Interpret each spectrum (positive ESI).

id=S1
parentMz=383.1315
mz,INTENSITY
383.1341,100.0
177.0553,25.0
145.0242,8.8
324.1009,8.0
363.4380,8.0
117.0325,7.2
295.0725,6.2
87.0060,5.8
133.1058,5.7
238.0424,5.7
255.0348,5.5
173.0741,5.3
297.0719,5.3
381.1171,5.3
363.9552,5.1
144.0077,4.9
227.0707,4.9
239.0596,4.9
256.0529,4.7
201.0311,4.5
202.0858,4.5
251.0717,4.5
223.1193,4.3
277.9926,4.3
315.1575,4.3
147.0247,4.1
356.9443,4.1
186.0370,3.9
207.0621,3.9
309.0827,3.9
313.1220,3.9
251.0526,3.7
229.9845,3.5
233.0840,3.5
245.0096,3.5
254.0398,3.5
Best ion formula, uncertain: C18H23O9+. The call may need more than this one scan. Observed at 94 s.

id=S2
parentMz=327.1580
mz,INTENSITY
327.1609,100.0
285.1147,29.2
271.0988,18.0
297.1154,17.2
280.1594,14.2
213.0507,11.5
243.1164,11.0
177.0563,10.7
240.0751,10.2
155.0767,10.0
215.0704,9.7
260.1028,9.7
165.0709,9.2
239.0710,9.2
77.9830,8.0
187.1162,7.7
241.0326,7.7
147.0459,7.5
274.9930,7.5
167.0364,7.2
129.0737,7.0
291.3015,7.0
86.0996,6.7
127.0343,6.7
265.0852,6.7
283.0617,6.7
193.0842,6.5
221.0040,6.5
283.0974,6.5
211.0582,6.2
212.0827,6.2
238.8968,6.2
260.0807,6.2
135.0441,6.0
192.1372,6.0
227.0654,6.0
Best ion formula, uncertain: C20H23O4+. Observed at 96 s.

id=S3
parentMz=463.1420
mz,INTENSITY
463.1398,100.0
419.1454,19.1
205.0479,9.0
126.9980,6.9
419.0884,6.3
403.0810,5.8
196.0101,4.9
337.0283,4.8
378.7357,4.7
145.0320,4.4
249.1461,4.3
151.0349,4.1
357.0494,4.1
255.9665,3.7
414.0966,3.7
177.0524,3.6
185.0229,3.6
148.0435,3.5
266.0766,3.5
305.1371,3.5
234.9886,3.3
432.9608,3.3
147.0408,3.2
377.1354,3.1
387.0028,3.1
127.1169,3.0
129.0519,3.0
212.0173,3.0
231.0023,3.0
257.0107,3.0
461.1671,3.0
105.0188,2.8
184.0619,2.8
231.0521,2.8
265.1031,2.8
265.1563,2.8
Best ion formula, uncertain: C17H28NaO13+. This ion alone may not settle the call. Observed at 101 s.

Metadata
Species: Citrus sinensis
Acquired on: maXis 4G
Preparation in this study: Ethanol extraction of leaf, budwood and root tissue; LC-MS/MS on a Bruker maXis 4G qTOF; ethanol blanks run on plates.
Strain: Ruby Red scion
Material: Budwood
Setting: orchard grove
Health: Survivor
Disease rating: 2
Extract: ethanol
Genotype: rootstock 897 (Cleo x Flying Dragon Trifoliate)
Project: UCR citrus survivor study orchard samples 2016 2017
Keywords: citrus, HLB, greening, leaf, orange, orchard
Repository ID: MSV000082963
